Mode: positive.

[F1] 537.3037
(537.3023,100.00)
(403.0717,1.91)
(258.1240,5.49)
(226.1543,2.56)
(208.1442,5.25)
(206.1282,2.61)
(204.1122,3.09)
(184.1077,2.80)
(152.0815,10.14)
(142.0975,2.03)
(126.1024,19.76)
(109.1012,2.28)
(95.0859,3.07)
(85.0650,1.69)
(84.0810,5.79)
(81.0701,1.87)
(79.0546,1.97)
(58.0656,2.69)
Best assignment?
By mass alone: 152.0815 C7H10N3O+, 142.0975 C6H12N3O+, 109.1012 C8H13+, 95.0859 C7H11+, 85.0650 C5H9O+, 84.0810 C5H10N+, 81.0701 C6H9+, 79.0546 C6H7+, 58.0656 C3H8N+. Possible markers: 84.0810 (lysine or pipecolate immonium). RT 5.8 min.

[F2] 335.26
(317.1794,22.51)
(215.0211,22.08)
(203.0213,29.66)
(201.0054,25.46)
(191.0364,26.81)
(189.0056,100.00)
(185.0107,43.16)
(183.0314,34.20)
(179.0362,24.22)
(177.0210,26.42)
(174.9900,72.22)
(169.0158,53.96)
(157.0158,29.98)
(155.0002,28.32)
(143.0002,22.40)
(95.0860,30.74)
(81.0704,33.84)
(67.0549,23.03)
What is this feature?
Probably not a sample metabolite as such: calcium adduct ion, CaC18H37N3+. (p = 0.51). RT 5.7 min.

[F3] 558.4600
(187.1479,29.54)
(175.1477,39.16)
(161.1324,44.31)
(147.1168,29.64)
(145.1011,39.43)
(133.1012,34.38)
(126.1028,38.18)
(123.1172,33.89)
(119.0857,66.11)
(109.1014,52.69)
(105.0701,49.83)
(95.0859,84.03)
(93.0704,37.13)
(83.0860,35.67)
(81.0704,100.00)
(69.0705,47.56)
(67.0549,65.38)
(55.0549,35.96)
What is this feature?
Tentative composition C36H61O4+. What was isolated is the M+1 isotope of that ion. (p = 0.90). RT 5.7 min.

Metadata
Source: Euphorbiaceae
Mass spectrometer: Q-Exactive Plus
Preparation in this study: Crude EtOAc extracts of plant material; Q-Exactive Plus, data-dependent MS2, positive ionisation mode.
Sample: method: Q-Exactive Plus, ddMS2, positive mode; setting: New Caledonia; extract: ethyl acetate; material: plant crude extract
Dataset: New Caledonian Euphorbiaceae part1
Tags: euphorbiaceae, new-caledonia
Accession: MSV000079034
